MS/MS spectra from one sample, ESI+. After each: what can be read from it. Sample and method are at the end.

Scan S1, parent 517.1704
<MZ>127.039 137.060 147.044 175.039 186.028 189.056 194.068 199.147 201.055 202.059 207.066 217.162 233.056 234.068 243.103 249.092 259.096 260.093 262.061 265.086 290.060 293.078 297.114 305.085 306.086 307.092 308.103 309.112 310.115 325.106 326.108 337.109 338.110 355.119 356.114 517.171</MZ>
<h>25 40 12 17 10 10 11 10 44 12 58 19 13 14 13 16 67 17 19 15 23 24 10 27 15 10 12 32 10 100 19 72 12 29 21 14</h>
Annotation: Tentative composition C26H29O11+. (p = 0.65). tR 198 s.
Peak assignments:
- m/z 517.171 precursor
- m/z 355.119 C20H19O6+
- m/z 325.106 C19H17O5+
- m/z 309.112 C19H17O4+
- m/z 308.103 C19H16O4+•
- m/z 265.086 C17H13O3+
- m/z 259.096 C15H15O4+
- m/z 249.092 C17H13O2+
- m/z 234.068 C16H10O2+•
- m/z 207.066 C11H11O4+
- m/z 201.055 C12H9O3+
- m/z 175.039 C10H7O3+
- m/z 147.044 C9H7O2+
- m/z 137.060 C8H9O2+
- m/z 127.039 C6H7O3+

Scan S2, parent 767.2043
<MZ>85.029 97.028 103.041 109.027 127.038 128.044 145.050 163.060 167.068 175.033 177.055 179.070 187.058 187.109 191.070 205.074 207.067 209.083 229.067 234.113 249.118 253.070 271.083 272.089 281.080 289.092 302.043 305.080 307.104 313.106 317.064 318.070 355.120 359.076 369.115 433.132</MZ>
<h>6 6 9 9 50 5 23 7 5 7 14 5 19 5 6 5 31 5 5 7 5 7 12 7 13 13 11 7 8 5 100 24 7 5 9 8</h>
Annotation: Likely formula C34H38O20 ([M+H]+, ion C34H39O20+). (p = 0.83). tR 199 s.
Peak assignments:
- m/z 359.076 C18H15O8+
- m/z 317.064 C16H13O7+
- m/z 313.106 C18H17O5+
- m/z 305.080 C19H13O4+
- m/z 289.092 C12H17O8+
- m/z 281.080 C17H13O4+
- m/z 253.070 C12H13O6+
- m/z 191.070 C11H11O3+
- m/z 179.070 C10H11O3+
- m/z 177.055 C10H9O3+
- m/z 163.060 C6H11O5+
- m/z 145.050 C6H9O4+
- m/z 127.038 C6H7O3+
- m/z 97.028 C5H5O2+
- m/z 85.029 C4H5O2+
Candidates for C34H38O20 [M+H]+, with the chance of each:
- COc1cc(-c2oc3cc(O)cc(O)c3c(=O)c2OC2OC(COC(=O)CC(C)(O)CC(=O)O)C(O)C(O)C2OC2OC(C)C(=O)C(O)C2O)ccc1O (in silico) (0.11)
- none of these (0.89)

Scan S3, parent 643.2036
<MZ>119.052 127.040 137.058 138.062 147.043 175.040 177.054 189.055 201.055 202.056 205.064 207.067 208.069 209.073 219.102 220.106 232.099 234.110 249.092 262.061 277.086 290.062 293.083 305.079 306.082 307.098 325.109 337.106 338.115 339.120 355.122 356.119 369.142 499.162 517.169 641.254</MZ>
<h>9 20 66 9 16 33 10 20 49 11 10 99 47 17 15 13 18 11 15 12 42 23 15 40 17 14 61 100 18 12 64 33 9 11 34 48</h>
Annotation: The ion is C32H35O14+. A better scan would help confirm this. tR 200 s.

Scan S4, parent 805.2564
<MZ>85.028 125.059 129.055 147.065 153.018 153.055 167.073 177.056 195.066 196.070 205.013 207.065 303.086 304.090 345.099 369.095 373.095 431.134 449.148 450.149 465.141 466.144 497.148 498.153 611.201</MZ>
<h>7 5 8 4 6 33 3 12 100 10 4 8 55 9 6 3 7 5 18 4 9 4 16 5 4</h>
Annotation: By mass alone: 153.055 C8H9O3+, 129.055 C6H9O3+, 85.028 C4H5O2+. No confident formula. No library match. tR 201 s.

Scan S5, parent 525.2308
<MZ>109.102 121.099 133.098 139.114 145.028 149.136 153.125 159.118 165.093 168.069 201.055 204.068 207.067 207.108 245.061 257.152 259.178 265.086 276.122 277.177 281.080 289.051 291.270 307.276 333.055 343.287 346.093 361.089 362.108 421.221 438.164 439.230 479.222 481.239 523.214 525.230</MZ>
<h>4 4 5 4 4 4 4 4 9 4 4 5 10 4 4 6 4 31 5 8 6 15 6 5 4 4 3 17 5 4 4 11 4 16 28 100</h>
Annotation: Tentative composition C24H38NaO11+. A better scan would help confirm this. tR 203 s.

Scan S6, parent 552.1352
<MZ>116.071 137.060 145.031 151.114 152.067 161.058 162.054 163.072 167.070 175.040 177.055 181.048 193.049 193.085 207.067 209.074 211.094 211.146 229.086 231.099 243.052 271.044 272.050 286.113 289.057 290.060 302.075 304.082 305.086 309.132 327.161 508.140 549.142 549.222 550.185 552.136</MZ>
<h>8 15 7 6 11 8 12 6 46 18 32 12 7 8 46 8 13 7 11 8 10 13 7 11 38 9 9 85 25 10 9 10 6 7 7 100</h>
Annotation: Tentative composition C24H26NO14+. A better scan would help confirm this. (p = 0.81). tR 204 s.
Peak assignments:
- m/z 552.136 precursor
- m/z 304.082 C15H14NO6+
- m/z 289.057 C14H11NO6+•
- m/z 271.044 C11H11O8+
- m/z 243.052 C13H9NO4+•
- m/z 229.086 C14H13O3+
- m/z 193.049 C10H9O4+
- m/z 177.055 C10H9O3+
- m/z 167.070 C9H11O3+
- m/z 162.054 C9H8NO2+
- m/z 137.060 C8H9O2+
- m/z 116.071 C5H10NO2+

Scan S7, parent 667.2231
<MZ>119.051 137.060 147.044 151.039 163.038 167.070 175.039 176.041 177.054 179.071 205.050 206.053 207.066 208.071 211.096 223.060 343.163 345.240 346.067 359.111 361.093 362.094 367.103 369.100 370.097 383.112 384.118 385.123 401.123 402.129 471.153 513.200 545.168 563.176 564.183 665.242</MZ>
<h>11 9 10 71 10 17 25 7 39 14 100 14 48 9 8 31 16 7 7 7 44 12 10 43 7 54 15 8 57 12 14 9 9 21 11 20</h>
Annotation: Likely formula C31H38O16 ([M+H]+, ion C31H39O16+). (p = 0.77). tR 204 s.
Peak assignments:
- m/z 564.183 C27H32O13+•
- m/z 563.176 C27H31O13+
- m/z 401.123 C21H21O8+
- m/z 383.112 C21H19O7+
- m/z 367.103 C17H19O9+
- m/z 361.093 C18H17O8+
- m/z 359.111 C19H19O7+
- m/z 223.060 C11H11O5+
- m/z 211.096 C11H15O4+
- m/z 207.066 C11H11O4+
- m/z 205.050 C11H9O4+
- m/z 179.071 C10H11O3+
- m/z 175.039 C10H7O3+
- m/z 167.070 C9H11O3+
- m/z 163.038 C9H7O3+
- m/z 151.039 C8H7O3+
- m/z 147.044 C9H7O2+
- m/z 137.060 C8H9O2+

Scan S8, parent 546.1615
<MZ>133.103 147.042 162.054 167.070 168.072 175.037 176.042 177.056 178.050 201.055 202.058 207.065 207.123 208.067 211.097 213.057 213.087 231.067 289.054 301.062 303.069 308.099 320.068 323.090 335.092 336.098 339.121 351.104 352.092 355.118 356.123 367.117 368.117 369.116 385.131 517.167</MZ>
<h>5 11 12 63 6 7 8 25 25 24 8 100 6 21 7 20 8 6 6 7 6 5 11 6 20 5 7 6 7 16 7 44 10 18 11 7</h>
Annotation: Likely formula C26H27NO12 ([M+H]+, ion C26H28NO12+). A better scan would help confirm this. (p = 0.77). tR 205 s.
Peak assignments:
- m/z 385.131 C24H19NO4+•
- m/z 367.117 C21H19O6+
- m/z 355.118 C20H19O6+
- m/z 335.092 C20H15O5+
- m/z 323.090 C19H15O5+
- m/z 320.068 C19H12O5+•
- m/z 289.054 C11H13O9+
- m/z 211.097 C11H15O4+
- m/z 207.123 C9H19O5+
- m/z 207.065 C11H11O4+
- m/z 201.055 C12H9O3+
- m/z 178.050 C9H8NO3+
- m/z 177.056 C13H7N+•
- m/z 167.070 C9H11O3+

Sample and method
Organism: Citrus sinensis
MS platform: maXis 4G
Preparation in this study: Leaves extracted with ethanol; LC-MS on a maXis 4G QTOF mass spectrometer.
Extract: ethanol
Material: leaf
Method: maXis 4G LC-MS
Dataset: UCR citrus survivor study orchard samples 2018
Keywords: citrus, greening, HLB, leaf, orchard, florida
